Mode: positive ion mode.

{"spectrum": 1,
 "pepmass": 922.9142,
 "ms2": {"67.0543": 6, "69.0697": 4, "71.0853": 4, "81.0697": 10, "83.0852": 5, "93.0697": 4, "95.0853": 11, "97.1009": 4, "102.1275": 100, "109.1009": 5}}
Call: Fragments with one fitting formula: 102.1275 C6H16N+, 95.0853 C7H11+, 81.0697 C6H9+, 67.0543 C5H7+. Collision energy 27.5.

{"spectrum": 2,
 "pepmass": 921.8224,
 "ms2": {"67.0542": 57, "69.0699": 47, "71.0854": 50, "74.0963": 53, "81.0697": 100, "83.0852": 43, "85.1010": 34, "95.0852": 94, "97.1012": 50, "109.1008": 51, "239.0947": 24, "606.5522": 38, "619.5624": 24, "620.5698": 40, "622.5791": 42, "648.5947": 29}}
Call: Ion formula probably C59H110NaO5+. Collision energy 27.5.
Peak formulas, by exact mass: 619.5624 = C38H76NaO4+; 109.1008 = C8H13+; 97.1012 = C7H13+; 95.0852 = C7H11+; 85.1010 = C6H13+; 83.0852 = C6H11+; 81.0697 = C6H9+; 71.0854 = C5H11+; 69.0699 = C5H9+; 67.0542 = C5H7+

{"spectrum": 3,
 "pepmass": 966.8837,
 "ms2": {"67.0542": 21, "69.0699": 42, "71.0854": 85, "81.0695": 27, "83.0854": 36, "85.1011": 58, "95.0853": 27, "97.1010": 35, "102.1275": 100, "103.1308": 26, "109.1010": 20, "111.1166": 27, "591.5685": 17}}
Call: Fragments with one fitting formula: 111.1166 C8H15+, 109.1010 C8H13+, 102.1275 C6H16N+, 97.1010 C7H13+, 95.0853 C7H11+, 85.1011 C6H13+, 83.0854 C6H11+, 81.0695 C6H9+, 71.0854 C5H11+, 69.0699 C5H9+, 67.0542 C5H7+. Collision energy 27.5.

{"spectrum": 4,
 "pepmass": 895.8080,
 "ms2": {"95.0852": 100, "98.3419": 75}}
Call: Ion formula probably C57H108NaO5+. Collision energy 27.5.
Peak formulas, by exact mass: 95.0852 = C7H11+

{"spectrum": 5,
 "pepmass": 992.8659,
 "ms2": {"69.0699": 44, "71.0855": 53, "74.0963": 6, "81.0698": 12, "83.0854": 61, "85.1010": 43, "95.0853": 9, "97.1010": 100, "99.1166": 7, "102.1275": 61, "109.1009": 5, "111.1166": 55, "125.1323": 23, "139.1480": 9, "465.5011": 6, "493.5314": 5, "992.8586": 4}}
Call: Fragments with one fitting formula: 139.1480 C10H19+, 125.1323 C9H17+, 111.1166 C8H15+, 109.1009 C8H13+, 102.1275 C6H16N+, 99.1166 C7H15+, 97.1010 C7H13+, 95.0853 C7H11+, 85.1010 C6H13+, 83.0854 C6H11+, 81.0698 C6H9+, 74.0963 C4H12N+, 71.0855 C5H11+, 69.0699 C5H9+. Collision energy 27.5.

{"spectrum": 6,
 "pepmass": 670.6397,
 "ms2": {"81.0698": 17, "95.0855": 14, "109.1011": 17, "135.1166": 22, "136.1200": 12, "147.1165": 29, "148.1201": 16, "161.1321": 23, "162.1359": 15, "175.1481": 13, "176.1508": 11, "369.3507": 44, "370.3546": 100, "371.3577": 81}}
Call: Ion formula probably C45H82NO2+. What was isolated is the M+2 isotope of that ion. Collision energy 27.5.

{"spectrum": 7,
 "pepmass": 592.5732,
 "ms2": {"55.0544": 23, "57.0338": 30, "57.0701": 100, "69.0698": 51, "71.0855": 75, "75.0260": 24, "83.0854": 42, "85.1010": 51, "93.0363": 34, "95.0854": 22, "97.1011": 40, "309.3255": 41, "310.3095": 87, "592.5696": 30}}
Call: Fragments with one fitting formula: 97.1011 C7H13+, 95.0854 C7H11+, 85.1010 C6H13+, 83.0854 C6H11+, 71.0855 C5H11+, 69.0698 C5H9+, 57.0701 C4H9+, 57.0338 C3H5O+, 55.0544 C4H7+. Collision energy 27.5.

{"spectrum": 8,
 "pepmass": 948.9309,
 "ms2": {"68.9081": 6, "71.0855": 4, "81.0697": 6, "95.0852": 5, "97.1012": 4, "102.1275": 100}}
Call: Ion formula probably C61H122NO5+. Collision energy 27.5.
Peak formulas, by exact mass: 97.1012 = C7H13+; 95.0852 = C7H11+; 81.0697 = C6H9+

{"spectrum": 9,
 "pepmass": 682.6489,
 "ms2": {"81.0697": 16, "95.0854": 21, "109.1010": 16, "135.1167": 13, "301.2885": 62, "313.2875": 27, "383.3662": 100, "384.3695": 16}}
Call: [M+NH4]+ of C46H80O2; probably SE 28:1/18:1, CCCCCCCCC=CCCCCCCCC(=O)OC1CCC2(C)C(=CCC3C2CCC2(C)C(C(C)CCC(C)C(C)C)CCC32)C1 or a near isomer. Class: Steroids and steroid derivatives. Collision energy 27.5.
Possible structures for C46H80O2 [M+NH4]+ (probability): 0.11 SE 28:1/18:1, CCCCCCCCC=CCCCCCCCC(=O)OC1CCC2(C)C(=CCC3C2CCC2(C)C(C(C)CCC(C)C(C)C)CCC32)C1; 0.07 Campestanyl-18:2, CCCCCC=CCC=CCCCCCCCC(=O)OC1CCC2(C)C(CCC3C2CCC2(C)C(C(C)CCC(C)C(C)C)CCC32)C1; 0.04 CCCCCCCCC=CCCCCCCCC(=O)OC1=CCC2(C)C(CCC3C2CCC2(C)C(C(C)CCC(C)C(C)C)CCC32)C1; 0.78 none of these
Peak formulas, by exact mass: 383.3662 = C28H47+; 313.2875 = C23H37+; 301.2885 = C22H37+; 135.1167 = C10H15+; 109.1010 = C8H13+; 95.0854 = C7H11+; 81.0697 = C6H9+

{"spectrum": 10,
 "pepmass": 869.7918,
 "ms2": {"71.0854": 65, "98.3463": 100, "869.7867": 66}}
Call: Ion formula C55H106NaO5+; adduct and structure open. Another ion of the same compound would help confirm this. Collision energy 27.5.

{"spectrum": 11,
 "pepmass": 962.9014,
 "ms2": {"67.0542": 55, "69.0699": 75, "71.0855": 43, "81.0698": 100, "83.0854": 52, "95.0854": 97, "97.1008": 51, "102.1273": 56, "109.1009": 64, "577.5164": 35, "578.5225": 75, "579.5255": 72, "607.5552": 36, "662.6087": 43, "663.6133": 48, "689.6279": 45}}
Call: Ion formula probably C61H118NO6+. Class: Glycerolipids. What was isolated is the M+2 isotope of that ion. Collision energy 27.5.

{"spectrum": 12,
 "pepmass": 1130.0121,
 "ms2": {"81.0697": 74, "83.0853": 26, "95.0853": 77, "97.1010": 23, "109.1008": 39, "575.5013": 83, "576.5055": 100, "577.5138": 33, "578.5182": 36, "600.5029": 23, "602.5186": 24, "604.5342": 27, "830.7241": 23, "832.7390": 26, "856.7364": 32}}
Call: Fragments with one fitting formula: 109.1008 C8H13+, 97.1010 C7H13+, 95.0853 C7H11+, 83.0853 C6H11+, 81.0697 C6H9+. Collision energy 27.5.

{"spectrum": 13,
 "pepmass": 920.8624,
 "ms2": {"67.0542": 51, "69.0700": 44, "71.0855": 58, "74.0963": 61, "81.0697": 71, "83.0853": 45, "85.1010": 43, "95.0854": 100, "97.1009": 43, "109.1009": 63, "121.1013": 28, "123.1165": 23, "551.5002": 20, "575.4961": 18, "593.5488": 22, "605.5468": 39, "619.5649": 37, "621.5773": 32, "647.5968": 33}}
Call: Ion formula probably C58H114NO6+. This spectrum alone may not be enough to confirm it. Collision energy 27.5.
Peak formulas, by exact mass: 647.5968 = C42H79O4+; 619.5649 = C40H75O4+; 593.5488 = C38H73O4+; 123.1165 = C9H15+; 121.1013 = C9H13+; 109.1009 = C8H13+; 97.1009 = C7H13+; 95.0854 = C7H11+; 85.1010 = C6H13+; 83.0853 = C6H11+; 81.0697 = C6H9+; 71.0855 = C5H11+; 69.0700 = C5H9+; 67.0542 = C5H7+

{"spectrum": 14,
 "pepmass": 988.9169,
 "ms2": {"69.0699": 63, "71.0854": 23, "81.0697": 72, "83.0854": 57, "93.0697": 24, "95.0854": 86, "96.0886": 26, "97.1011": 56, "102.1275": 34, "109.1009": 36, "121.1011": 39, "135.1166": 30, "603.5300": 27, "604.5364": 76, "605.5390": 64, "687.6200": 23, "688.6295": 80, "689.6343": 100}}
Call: Ion formula probably C63H120NO6+. What was isolated is the M+2 isotope of that ion. Collision energy 27.5.

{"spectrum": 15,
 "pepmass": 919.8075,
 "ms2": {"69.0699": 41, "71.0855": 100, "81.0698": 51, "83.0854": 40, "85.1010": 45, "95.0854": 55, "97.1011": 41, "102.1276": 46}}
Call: Ion formula probably C59H108NaO5+. Collision energy 27.5.
Peak formulas, by exact mass: 97.1011 = C7H13+; 95.0854 = C7H11+; 85.1010 = C6H13+; 83.0854 = C6H11+; 81.0698 = C6H9+; 71.0855 = C5H11+; 69.0699 = C5H9+

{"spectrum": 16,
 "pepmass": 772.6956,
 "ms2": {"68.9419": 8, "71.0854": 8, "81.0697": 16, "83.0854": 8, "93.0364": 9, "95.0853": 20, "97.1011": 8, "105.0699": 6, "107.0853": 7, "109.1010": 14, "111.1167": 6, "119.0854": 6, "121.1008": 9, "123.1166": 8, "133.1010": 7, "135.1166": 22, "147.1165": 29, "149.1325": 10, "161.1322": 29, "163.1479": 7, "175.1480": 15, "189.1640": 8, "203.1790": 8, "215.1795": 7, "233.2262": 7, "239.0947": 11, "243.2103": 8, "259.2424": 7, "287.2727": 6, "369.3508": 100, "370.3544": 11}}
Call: Probably CE 26:5, C53H86O2, as [M+NH4]+. Collision energy 27.5.
Peak formulas, by exact mass: 369.3508 = C27H45+; 287.2727 = C21H35+; 259.2424 = C19H31+; 243.2103 = C18H27+; 233.2262 = C17H29+; 215.1795 = C16H23+; 203.1790 = C15H23+; 189.1640 = C14H21+; 175.1480 = C13H19+; 163.1479 = C12H19+; 161.1322 = C12H17+; 149.1325 = C11H17+; 147.1165 = C11H15+; 135.1166 = C10H15+; 133.1010 = C10H13+; 123.1166 = C9H15+; 121.1008 = C9H13+; 119.0854 = C9H11+; 111.1167 = C8H15+; 109.1010 = C8H13+; 107.0853 = C8H11+; 105.0699 = C8H9+; 97.1011 = C7H13+; 95.0853 = C7H11+; 83.0854 = C6H11+; 81.0697 = C6H9+; 71.0854 = C5H11+
